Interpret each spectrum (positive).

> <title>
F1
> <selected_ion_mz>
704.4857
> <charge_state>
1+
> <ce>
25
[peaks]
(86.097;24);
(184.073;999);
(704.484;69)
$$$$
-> Formula candidates: C37H71NO9P+, score 0.44. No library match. RT 188 s.

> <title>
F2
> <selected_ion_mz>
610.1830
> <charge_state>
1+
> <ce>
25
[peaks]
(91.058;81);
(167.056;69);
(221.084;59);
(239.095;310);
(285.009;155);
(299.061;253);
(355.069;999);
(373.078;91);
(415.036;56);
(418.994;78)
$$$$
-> Reads as siloxane background ion. RT 188 s.

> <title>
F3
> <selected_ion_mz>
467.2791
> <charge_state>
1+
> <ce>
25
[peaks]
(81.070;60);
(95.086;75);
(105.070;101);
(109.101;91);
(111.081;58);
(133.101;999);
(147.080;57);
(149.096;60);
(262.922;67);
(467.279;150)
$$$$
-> Fragments with one fitting formula: 149.096 C10H13O+, 133.101 C10H13+, 111.081 C7H11O+, 109.101 C8H13+, 105.070 C8H9+, 95.086 C7H11+, 81.070 C6H9+. Formula candidates: C29H39O5+, score 0.38; C30H35N4O+, score 0.12. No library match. RT 188 s.

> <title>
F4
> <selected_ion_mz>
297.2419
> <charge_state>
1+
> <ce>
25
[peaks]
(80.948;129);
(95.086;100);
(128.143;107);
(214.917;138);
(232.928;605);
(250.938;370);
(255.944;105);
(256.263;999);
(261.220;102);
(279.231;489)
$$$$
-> Ion formula probably C18H33O3+. Another ion of the same compound would help confirm this. Much of the strong signal is not assigned to this ion. The spectrum may be mixed. RT 189 s.

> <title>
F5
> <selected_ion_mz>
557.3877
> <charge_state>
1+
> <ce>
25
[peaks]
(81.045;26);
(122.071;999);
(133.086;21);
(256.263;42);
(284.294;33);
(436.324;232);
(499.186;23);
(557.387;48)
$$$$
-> Ion C32H53N4O2S+, likely [M]+ of C32H53N4O2S; structure open. RT 189 s.
Chance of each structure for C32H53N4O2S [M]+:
  CCCCCCCCC=CCCCCCCCCCC(=O)OCCc1sc[n+](Cc2cnc(C)nc2N)c1C (in silico), p=15%
  CCCCCCCCC=CCCCCCCCCCC(=O)Nc1nc(C)ncc1C[n+]1csc(CCO)c1C (in silico), p=6%
  not listed, p=79%
Peak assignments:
  122.071 C6H8N3+
  256.263 C16H34NO+
  436.324 C26H46NO2S+ (loss of C6H7N3)
  557.387 C32H53N4O2S+ precursor

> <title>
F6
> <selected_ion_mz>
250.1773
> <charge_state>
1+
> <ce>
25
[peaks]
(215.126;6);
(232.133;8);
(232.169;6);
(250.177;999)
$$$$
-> Composition C13H25NNaO2+; not identified further. Another ion of the same compound would help confirm this. RT 189 s.

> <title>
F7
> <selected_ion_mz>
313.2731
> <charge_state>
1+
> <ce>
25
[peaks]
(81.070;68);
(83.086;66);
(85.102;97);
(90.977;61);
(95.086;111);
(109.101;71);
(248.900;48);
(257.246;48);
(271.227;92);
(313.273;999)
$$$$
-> A weak lead: MG 16:0, C19H38O4, [M+H-H2O]+. RT 189 s.
Peak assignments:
  81.070 C6H9+
  83.086 C6H11+
  85.102 C6H13+
  95.086 C7H11+
  109.101 C8H13+
  271.227 C16H31O3+ (loss of C3H6)
  313.273 C19H37O3+ precursor

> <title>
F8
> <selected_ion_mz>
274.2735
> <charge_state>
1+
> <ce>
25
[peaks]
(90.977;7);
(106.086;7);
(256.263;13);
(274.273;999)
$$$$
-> Composition C16H36NO2+; not identified further. RT 188 s.
Chance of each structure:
  Palmitic acid, CCCCCCCCCCCCCCCC(=O)O as [M+NH4]+, p=30%
  Lauryldiethanolamine, CCCCCCCCCCCCN(CCO)CCO as [M+H]+, p=6%
  not listed, p=64%
Peak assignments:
  106.086 C4H12NO2+ (loss of C12H24)
  256.263 C16H34NO+ (loss of H2O)
  274.273 C16H36NO2+ precursor

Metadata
Organism or sample type: Homo sapiens
Instrument: ABI Sciex 6600 TripleTOF
Strain: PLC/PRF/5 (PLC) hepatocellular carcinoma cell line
Genotype: circLARP2 knockout
Material: Cultured cells
This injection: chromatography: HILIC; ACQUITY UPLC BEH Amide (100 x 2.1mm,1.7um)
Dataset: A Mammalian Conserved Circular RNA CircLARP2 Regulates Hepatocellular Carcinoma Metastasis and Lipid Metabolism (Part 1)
